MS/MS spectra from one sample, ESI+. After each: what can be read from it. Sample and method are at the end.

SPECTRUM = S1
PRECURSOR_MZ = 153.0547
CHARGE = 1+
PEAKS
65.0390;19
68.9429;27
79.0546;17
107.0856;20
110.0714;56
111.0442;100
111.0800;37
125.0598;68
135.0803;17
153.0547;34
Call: Ion C8H9O3+, likely [M+H]+ of C8H8O3; structure open. Estimated probability 0.73. tR 8.8 min.
Candidates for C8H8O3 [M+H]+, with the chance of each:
  Vanillin, COc1cc(C=O)ccc1O: 0.19
  none of these: 0.81
Annotated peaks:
  65.0390: C5H5+ (loss of C3H4O3)
  79.0546: C6H7+ (loss of C2H2O3)
  111.0442: C6H7O2+ (loss of C2H2O)
  125.0598: C7H9O2+ (loss of CO)
  153.0547: C8H9O3+ precursor

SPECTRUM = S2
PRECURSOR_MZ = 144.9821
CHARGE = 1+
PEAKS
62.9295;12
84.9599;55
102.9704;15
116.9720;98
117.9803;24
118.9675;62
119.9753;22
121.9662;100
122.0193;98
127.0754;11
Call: Reads as inorganic or metal-containing ion. Estimated probability 0.80. tR 8.8 min.

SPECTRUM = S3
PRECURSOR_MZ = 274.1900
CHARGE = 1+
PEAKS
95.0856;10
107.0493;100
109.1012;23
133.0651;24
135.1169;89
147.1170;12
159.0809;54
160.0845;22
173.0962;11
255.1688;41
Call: Small ions: 147.1170 C11H15+, 135.1169 C10H15+, 109.1012 C8H13+, 107.0493 C7H7O+, 95.0856 C7H11+. tR 8.9 min.

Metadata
Organism: Homo sapiens
MS platform: Q Exactive
Run type: standard
Material: standard mix of compounds
Method: C18 positive ESI, Q Exactive
Project: Amerindians UrbanizationGradient
